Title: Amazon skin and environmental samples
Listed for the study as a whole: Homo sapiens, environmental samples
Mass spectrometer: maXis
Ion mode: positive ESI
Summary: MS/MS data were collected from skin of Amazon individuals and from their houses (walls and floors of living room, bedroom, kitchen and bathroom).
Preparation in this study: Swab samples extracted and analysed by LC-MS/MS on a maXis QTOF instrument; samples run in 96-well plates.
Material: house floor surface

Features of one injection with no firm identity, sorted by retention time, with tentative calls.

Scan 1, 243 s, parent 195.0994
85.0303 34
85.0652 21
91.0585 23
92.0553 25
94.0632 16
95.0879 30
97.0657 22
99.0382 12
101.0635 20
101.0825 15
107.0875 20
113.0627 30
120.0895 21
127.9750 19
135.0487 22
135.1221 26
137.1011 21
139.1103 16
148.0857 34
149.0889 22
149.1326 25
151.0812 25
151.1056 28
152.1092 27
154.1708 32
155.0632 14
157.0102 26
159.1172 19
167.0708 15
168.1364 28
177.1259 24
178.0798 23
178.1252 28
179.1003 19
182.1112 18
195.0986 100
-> Best ion formula, uncertain: C9H16NaO3+. This scan alone may not settle the call. Some main peaks are unassigned, so the spectrum may be mixed.

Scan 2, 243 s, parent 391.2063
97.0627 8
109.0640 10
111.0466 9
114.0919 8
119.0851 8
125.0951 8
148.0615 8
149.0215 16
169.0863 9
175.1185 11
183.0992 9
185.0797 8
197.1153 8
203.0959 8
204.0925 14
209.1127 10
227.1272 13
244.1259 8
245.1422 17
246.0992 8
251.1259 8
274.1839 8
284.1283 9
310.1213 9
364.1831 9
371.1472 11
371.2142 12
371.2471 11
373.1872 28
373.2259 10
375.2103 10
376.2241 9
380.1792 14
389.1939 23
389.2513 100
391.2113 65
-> Small ions: 119.0851 C9H11+, 114.0919 C6H12NO+. Formula: undetermined. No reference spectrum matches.

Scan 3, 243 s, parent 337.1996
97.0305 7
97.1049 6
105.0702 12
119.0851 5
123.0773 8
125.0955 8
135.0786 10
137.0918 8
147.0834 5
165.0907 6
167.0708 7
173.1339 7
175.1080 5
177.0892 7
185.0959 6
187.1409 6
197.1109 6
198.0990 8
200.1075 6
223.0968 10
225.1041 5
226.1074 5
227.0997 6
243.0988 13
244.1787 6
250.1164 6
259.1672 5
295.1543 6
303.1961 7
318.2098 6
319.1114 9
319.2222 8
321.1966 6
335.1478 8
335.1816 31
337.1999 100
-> Best ion formula, uncertain: C17H30NaO5+. The call may need more than this one scan.
